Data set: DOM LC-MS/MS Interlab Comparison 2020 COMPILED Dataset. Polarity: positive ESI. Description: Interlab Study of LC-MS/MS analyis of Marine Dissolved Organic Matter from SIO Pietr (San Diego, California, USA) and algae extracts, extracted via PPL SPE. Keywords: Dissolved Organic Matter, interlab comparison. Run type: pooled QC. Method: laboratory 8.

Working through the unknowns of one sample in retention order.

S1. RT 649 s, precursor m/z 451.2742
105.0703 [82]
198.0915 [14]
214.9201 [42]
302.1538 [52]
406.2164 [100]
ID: Losses from the precursor: C2H7N to 406.2164. Formula candidates: C31H35N2O+ (score 0.76, explains 64%). Top candidate: [M+H]+ of C31H34N2O. Under C31H35N2O+: fragments: 406.2164 C29H28NO+, 302.1538 C21H20NO+, 198.0915 C13H12NO+, 105.0703 C8H9+.

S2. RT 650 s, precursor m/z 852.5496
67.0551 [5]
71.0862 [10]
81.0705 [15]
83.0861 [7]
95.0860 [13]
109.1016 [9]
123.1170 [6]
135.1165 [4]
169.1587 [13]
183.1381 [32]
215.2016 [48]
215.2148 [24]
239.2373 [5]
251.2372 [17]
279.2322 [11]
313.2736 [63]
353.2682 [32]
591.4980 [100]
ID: No annotation.

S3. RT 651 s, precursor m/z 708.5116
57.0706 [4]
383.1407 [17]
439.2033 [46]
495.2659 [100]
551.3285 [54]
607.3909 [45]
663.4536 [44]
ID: Formula candidates: C44H71NO4P+ (score 0.21, explains 88%).

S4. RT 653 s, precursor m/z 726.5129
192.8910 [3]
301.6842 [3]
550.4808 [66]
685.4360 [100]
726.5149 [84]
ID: Ion formula C38H73NNaO10+; adduct and structure open. This ion alone may not settle the call.

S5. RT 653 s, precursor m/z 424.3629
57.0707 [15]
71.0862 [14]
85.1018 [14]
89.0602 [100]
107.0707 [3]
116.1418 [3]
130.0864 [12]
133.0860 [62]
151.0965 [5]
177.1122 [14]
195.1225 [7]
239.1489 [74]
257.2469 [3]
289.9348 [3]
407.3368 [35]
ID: [M+NH4]+ of C22H46O6; probably Laureth-5, CCCCCCCCCCCCOCCOCCOCCOCCOCCO or a near isomer. Estimated probability 0.75.
Candidates for C22H46O6 [M+NH4]+, with the chance of each: Laureth-5, CCCCCCCCCCCCOCCOCCOCCOCCOCCO (0.47); CCCCCCCCCCC(C)OCCOCCOCCOCCOCCO (0.17); CCCCCCCCCC(CC)OCCOCCOCCOCCOCCO (0.09); CCCCCCCC(CCCC)OCCOCCOCCOCCOCCO (0.04); not listed (0.23)
Peaks: m/z 57.0707 C4H9+; m/z 71.0862 C5H11+; m/z 85.1018 C6H13+; m/z 151.0965 C6H15O4+; m/z 195.1225 C8H19O5+; m/z 239.1489 C10H23O6+; m/z 407.3368 C22H47O6+ (loss of NH3)

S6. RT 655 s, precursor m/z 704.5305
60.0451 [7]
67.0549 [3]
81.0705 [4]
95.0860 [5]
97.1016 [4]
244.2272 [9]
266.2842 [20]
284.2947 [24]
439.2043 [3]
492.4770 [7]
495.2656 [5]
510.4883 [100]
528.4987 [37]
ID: Tentatively Alpha-Galactouronosylceramide II, CCCCCCCCCCCCCCCC(O)C(COC1OC(C(=O)O)C(O)C(O)C1O)NC(=O)C(O)CCCCCCCCCCCC or a related isomer (C38H73NO10, [M+H]+). Estimated probability 0.70.
Candidates for C38H73NO10 [M+H]+, with the chance of each: Alpha-Galactouronosylceramide II, CCCCCCCCCCCCCCCC(O)C(COC1OC(C(=O)O)C(O)C(O)C1O)NC(=O)C(O)CCCCCCCCCCCC (0.70); not listed (0.30)
Peaks: m/z 60.0451 C2H6NO+; m/z 81.0705 C6H9+; m/z 95.0860 C7H11+; m/z 244.2272 C14H30NO2+; m/z 266.2842 C18H36N+; m/z 284.2947 C18H38NO+; m/z 510.4883 C32H64NO3+; m/z 528.4987 C32H66NO4+

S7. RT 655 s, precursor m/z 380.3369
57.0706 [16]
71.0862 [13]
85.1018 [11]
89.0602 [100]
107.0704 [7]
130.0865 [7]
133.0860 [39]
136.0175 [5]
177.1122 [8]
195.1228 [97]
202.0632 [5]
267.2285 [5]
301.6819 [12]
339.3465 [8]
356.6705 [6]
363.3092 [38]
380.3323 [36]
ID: [M+NH4]+ of C20H42O5; probably 3,6,9,12-Tetraoxatetracosan-1-ol, CCCCCCCCCCCCOCCOCCOCCOCCO or a near isomer. Estimated probability 0.77.
Candidates for C20H42O5 [M+NH4]+, with the chance of each: 3,6,9,12-Tetraoxatetracosan-1-ol, CCCCCCCCCCCCOCCOCCOCCOCCO (0.77); 2-[2-[2-[2-(5-methylundecoxy)ethoxy]ethoxy]ethoxy]ethanol, CCCCCCC(C)CCCCOCCOCCOCCOCCO (0.05); not listed (0.18)
Peaks: m/z 57.0706 C4H9+; m/z 71.0862 C5H11+; m/z 85.1018 C6H13+; m/z 107.0704 C4H11O3+; m/z 195.1228 C8H19O5+

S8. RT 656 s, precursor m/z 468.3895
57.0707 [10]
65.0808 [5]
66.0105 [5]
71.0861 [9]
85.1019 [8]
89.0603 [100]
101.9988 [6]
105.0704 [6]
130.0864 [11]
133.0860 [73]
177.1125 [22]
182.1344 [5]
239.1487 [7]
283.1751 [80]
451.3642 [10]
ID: Ion C24H54NO7+, likely [M+NH4]+ of C24H50O7; structure open. Estimated probability 0.82.
Candidates for C24H50O7 [M+NH4]+, with the chance of each: Hexaethylene glycol monododecyl ether, CCCCCCCCCCCCOCCOCCOCCOCCOCCOCCO (0.38); CCCCCCCCCCC(C)OCCOCCOCCOCCOCCOCCO (in silico) (0.05); not listed (0.57)
Peaks: m/z 57.0707 C4H9+; m/z 71.0861 C5H11+; m/z 85.1019 C6H13+; m/z 105.0704 C8H9+; m/z 239.1487 C10H23O6+; m/z 283.1751 C12H27O7+; m/z 451.3642 C24H51O7+ (loss of NH3)

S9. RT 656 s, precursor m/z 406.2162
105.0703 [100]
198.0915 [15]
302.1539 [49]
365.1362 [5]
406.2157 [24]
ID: Best ion formula, uncertain: C29H28NO+. Estimated probability 0.72.
Peaks: m/z 105.0703 C8H9+; m/z 198.0915 C13H12NO+; m/z 302.1539 C21H20NO+; m/z 406.2157 precursor

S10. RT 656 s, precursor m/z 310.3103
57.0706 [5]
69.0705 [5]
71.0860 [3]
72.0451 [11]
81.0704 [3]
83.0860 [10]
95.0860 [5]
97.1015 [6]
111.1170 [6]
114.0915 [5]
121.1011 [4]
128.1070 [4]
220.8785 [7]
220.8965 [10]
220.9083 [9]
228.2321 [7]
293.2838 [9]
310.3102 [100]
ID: Ion C20H40NO+, likely [M+H]+ of C20H39NO; structure open. Estimated probability 0.78.
Peaks: m/z 57.0706 C4H9+; m/z 69.0705 C5H9+; m/z 71.0860 C5H11+; m/z 72.0451 C3H6NO+; m/z 81.0704 C6H9+; m/z 83.0860 C6H11+; m/z 95.0860 C7H11+; m/z 97.1015 C7H13+; m/z 111.1170 C8H15+; m/z 114.0915 C6H12NO+; m/z 121.1011 C9H13+; m/z 128.1070 C7H14NO+; m/z 228.2321 C14H30NO+ (loss of C6H10); m/z 293.2838 C20H37O+ (loss of NH3); m/z 310.3102 precursor

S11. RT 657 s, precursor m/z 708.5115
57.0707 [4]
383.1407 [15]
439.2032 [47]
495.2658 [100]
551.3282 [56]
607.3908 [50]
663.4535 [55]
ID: Formula candidates: C44H71NO4P+ (score 0.18, explains 91%).

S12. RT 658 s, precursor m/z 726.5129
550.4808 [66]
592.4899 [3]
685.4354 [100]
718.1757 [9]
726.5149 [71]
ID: Ion formula C38H73NNaO10+; adduct and structure open. This ion alone may not settle the call.

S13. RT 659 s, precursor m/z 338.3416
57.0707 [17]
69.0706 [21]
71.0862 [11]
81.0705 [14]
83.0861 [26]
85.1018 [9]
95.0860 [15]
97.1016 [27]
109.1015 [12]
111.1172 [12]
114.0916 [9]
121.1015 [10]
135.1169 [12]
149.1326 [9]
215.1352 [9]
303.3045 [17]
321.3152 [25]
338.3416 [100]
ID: Ion C22H44NO+, likely [M+H]+ of C22H43NO; structure open. Estimated probability 0.95.
Peaks: m/z 57.0707 C4H9+; m/z 69.0706 C5H9+; m/z 71.0862 C5H11+; m/z 81.0705 C6H9+; m/z 83.0861 C6H11+; m/z 85.1018 C6H13+; m/z 95.0860 C7H11+; m/z 97.1016 C7H13+; m/z 109.1015 C8H13+; m/z 111.1172 C8H15+; m/z 114.0916 C6H12NO+; m/z 121.1015 C9H13+; m/z 135.1169 C10H15+; m/z 149.1326 C11H17+; m/z 303.3045 C22H39+ (loss of H2O + NH3); m/z 321.3152 C22H41O+ (loss of NH3); m/z 338.3416 precursor

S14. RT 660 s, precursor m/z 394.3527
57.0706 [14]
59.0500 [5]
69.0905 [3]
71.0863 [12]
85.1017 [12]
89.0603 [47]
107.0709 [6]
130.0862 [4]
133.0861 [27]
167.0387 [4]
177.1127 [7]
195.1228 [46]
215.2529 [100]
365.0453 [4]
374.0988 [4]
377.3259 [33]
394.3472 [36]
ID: Ion C21H48NO5+, likely [M+NH4]+ of C21H44O5; structure open. Estimated probability 0.74.
Candidates for C21H44O5 [M+NH4]+, with the chance of each: 2-[2-[2-(2-tridecoxyethoxy)ethoxy]ethoxy]ethanol, CCCCCCCCCCCCCOCCOCCOCCOCCO (0.39); not listed (0.61)
Peaks: m/z 57.0706 C4H9+; m/z 59.0500 C3H7O+; m/z 71.0863 C5H11+; m/z 85.1017 C6H13+; m/z 107.0709 C4H11O3+; m/z 195.1228 C8H19O5+

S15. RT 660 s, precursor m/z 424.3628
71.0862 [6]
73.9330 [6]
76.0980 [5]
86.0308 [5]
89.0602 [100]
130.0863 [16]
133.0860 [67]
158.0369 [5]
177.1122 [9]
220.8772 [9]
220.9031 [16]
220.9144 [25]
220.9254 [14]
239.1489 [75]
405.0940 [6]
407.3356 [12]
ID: Tentatively Laureth-5, CCCCCCCCCCCCOCCOCCOCCOCCOCCO or a related isomer (C22H46O6, [M+NH4]+). Estimated probability 0.67.
Candidates for C22H46O6 [M+NH4]+, with the chance of each: Laureth-5, CCCCCCCCCCCCOCCOCCOCCOCCOCCO (0.67); CCCCCCCCCCC(C)OCCOCCOCCOCCOCCO (0.06); not listed (0.27)
Peaks: m/z 71.0862 C5H11+; m/z 239.1489 C10H23O6+

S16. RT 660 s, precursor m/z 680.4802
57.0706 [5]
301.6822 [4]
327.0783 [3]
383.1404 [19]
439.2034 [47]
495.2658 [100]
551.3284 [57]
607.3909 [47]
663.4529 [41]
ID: [M+NH4]+ of C42H63O4P, probably Tris(2,4-di-tert-butylphenyl)phosphate, CC(C)(C)c1ccc(OP(=O)(Oc2ccc(C(C)(C)C)cc2C(C)(C)C)Oc2ccc(C(C)(C)C)cc2C(C)(C)C)c(C(C)(C)C)c1. Likely class: Organic phosphoric acids and derivatives. Estimated probability 0.84.
Candidates for C42H63O4P [M+NH4]+, with the chance of each: Tris(2,4-di-tert-butylphenyl)phosphate, CC(C)(C)c1ccc(OP(=O)(Oc2ccc(C(C)(C)C)cc2C(C)(C)C)Oc2ccc(C(C)(C)C)cc2C(C)(C)C)c(C(C)(C)C)c1 (0.84); not listed (0.16)
Peaks: m/z 57.0706 C4H9+ from *C(C)(C)C; m/z 439.2034 C26H32O4P+; m/z 495.2658 C30H40O4P+; m/z 551.3284 C34H48O4P+; m/z 607.3909 C38H56O4P+ (loss of C4H11N)

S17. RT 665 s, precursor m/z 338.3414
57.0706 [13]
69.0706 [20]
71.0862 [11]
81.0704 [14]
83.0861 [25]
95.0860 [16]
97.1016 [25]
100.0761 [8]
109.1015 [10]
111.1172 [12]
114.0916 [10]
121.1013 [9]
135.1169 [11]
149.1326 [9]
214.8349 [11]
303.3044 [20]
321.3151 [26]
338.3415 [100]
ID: Ion C22H44NO+, likely [M+H]+ of C22H43NO; structure open. Likely class: Fatty Acyls. Estimated probability 0.95.
Peaks: m/z 57.0706 C4H9+; m/z 69.0706 C5H9+; m/z 71.0862 C5H11+; m/z 81.0704 C6H9+; m/z 83.0861 C6H11+; m/z 95.0860 C7H11+; m/z 97.1016 C7H13+; m/z 100.0761 C5H10NO+; m/z 109.1015 C8H13+; m/z 111.1172 C8H15+; m/z 114.0916 C6H12NO+; m/z 121.1013 C9H13+; m/z 135.1169 C10H15+; m/z 149.1326 C11H17+; m/z 303.3044 C22H39+ (loss of H2O + NH3); m/z 321.3151 C22H41O+ (loss of NH3); m/z 338.3415 precursor

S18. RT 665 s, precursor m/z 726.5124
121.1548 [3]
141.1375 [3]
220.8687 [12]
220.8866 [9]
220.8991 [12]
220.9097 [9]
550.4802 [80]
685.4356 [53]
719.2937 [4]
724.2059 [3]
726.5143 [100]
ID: Ion formula C38H73NNaO10+; adduct and structure open. This ion alone may not settle the call.

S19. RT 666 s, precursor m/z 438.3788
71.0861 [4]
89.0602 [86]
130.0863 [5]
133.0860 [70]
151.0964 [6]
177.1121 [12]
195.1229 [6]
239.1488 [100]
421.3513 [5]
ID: Ion C23H52NO6+, likely [M+NH4]+ of C23H48O6; structure open. Estimated probability 0.90.
Candidates for C23H48O6 [M+NH4]+, with the chance of each: 2-[2-[2-[2-(2-tridecoxyethoxy)ethoxy]ethoxy]ethoxy]ethanol, CCCCCCCCCCCCCOCCOCCOCCOCCOCCO (0.20); CCCCCCCCCCCC(C)OCCOCCOCCOCCOCCO (in silico) (0.11); not listed (0.69)
Peaks: m/z 151.0964 C6H15O4+; m/z 195.1229 C8H19O5+; m/z 239.1488 C10H23O6+

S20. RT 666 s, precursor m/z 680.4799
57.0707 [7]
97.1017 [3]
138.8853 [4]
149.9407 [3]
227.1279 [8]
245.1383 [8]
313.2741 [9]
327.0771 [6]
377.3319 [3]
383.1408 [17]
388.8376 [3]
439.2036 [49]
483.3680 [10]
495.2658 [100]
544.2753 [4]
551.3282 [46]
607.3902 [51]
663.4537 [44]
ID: [M+NH4]+ of C42H63O4P, probably Tris(2,4-di-tert-butylphenyl)phosphate, CC(C)(C)c1ccc(OP(=O)(Oc2ccc(C(C)(C)C)cc2C(C)(C)C)Oc2ccc(C(C)(C)C)cc2C(C)(C)C)c(C(C)(C)C)c1. Likely class: Organic phosphoric acids and derivatives. Estimated probability 0.83.
Candidates for C42H63O4P [M+NH4]+, with the chance of each: Tris(2,4-di-tert-butylphenyl)phosphate, CC(C)(C)c1ccc(OP(=O)(Oc2ccc(C(C)(C)C)cc2C(C)(C)C)Oc2ccc(C(C)(C)C)cc2C(C)(C)C)c(C(C)(C)C)c1 (0.83); not listed (0.17)
Peaks: m/z 57.0707 C4H9+ from *C(C)(C)C; m/z 383.1408 C22H24O4P+; m/z 439.2036 C26H32O4P+; m/z 495.2658 C30H40O4P+; m/z 551.3282 C34H48O4P+; m/z 663.4537 C42H64O4P+ (loss of NH3)

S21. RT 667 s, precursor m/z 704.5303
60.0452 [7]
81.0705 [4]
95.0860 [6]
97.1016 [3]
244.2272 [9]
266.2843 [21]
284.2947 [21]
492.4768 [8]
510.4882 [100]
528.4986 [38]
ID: Tentatively Alpha-Galactouronosylceramide II, CCCCCCCCCCCCCCCC(O)C(COC1OC(C(=O)O)C(O)C(O)C1O)NC(=O)C(O)CCCCCCCCCCCC or a related isomer (C38H73NO10, [M+H]+). Estimated probability 0.70.
Candidates for C38H73NO10 [M+H]+, with the chance of each: Alpha-Galactouronosylceramide II, CCCCCCCCCCCCCCCC(O)C(COC1OC(C(=O)O)C(O)C(O)C1O)NC(=O)C(O)CCCCCCCCCCCC (0.70); not listed (0.30)
Peaks: m/z 60.0452 C2H6NO+; m/z 95.0860 C7H11+; m/z 244.2272 C14H30NO2+; m/z 266.2843 C18H36N+; m/z 284.2947 C18H38NO+; m/z 510.4882 C32H64NO3+; m/z 528.4986 C32H66NO4+

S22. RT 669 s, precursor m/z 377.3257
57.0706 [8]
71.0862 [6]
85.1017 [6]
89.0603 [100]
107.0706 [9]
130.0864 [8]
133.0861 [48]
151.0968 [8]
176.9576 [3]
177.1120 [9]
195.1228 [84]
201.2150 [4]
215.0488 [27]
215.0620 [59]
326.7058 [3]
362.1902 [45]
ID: Tentatively 2-[2-[2-(2-tridecoxyethoxy)ethoxy]ethoxy]ethanol, CCCCCCCCCCCCCOCCOCCOCCOCCO or a related isomer (C21H44O5, [M+H]+). Likely class: Organooxygen compounds. Estimated probability 0.53.
Candidates for C21H44O5 [M+H]+, with the chance of each: 2-[2-[2-(2-tridecoxyethoxy)ethoxy]ethoxy]ethanol, CCCCCCCCCCCCCOCCOCCOCCOCCO (0.53); not listed (0.47)
Peaks: m/z 57.0706 C4H9+; m/z 71.0862 C5H11+; m/z 85.1017 C6H13+; m/z 107.0706 C4H11O3+; m/z 151.0968 C6H15O4+; m/z 195.1228 C8H19O5+

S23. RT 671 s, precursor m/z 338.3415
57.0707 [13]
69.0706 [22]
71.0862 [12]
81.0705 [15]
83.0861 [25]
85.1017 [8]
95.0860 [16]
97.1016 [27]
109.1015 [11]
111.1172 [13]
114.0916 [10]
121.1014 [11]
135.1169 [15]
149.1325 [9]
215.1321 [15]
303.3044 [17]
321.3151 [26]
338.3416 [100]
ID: Ion C22H44NO+, likely [M+H]+ of C22H43NO; structure open. Estimated probability 0.95.
Peaks: m/z 57.0707 C4H9+; m/z 69.0706 C5H9+; m/z 71.0862 C5H11+; m/z 81.0705 C6H9+; m/z 83.0861 C6H11+; m/z 85.1017 C6H13+; m/z 95.0860 C7H11+; m/z 97.1016 C7H13+; m/z 109.1015 C8H13+; m/z 111.1172 C8H15+; m/z 114.0916 C6H12NO+; m/z 121.1014 C9H13+; m/z 135.1169 C10H15+; m/z 149.1325 C11H17+; m/z 303.3044 C22H39+ (loss of H2O + NH3); m/z 321.3151 C22H41O+ (loss of NH3); m/z 338.3416 precursor

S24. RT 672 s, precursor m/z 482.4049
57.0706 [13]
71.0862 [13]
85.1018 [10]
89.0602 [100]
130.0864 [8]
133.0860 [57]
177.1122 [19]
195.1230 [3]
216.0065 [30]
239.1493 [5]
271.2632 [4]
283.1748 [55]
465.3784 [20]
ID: Ion C25H56NO7+, likely [M+NH4]+ of C25H52O7; structure open. Likely class: Organooxygen compounds. Estimated probability 0.88.
Candidates for C25H52O7 [M+NH4]+, with the chance of each: CCCCCCCCCCCCCOCCOCCOCCOCCOCCOCCO (0.28); CCCCCCCCCCCC(C)OCCOCCOCCOCCOCCOCCO (in silico) (0.06); not listed (0.66)
Peaks: m/z 57.0706 C4H9+; m/z 71.0862 C5H11+; m/z 85.1018 C6H13+; m/z 239.1493 C10H23O6+; m/z 465.3784 C25H53O7+ (loss of NH3)

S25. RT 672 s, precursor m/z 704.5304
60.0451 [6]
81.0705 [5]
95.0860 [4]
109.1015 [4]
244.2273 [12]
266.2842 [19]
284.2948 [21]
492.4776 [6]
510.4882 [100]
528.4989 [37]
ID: Tentatively Alpha-Galactouronosylceramide II, CCCCCCCCCCCCCCCC(O)C(COC1OC(C(=O)O)C(O)C(O)C1O)NC(=O)C(O)CCCCCCCCCCCC or a related isomer (C38H73NO10, [M+H]+). Estimated probability 0.70.
Candidates for C38H73NO10 [M+H]+, with the chance of each: Alpha-Galactouronosylceramide II, CCCCCCCCCCCCCCCC(O)C(COC1OC(C(=O)O)C(O)C(O)C1O)NC(=O)C(O)CCCCCCCCCCCC (0.70); not listed (0.30)
Peaks: m/z 60.0451 C2H6NO+; m/z 81.0705 C6H9+; m/z 95.0860 C7H11+; m/z 244.2273 C14H30NO2+; m/z 266.2842 C18H36N+; m/z 284.2948 C18H38NO+; m/z 492.4776 C32H62NO2+; m/z 510.4882 C32H64NO3+; m/z 528.4989 C32H66NO4+
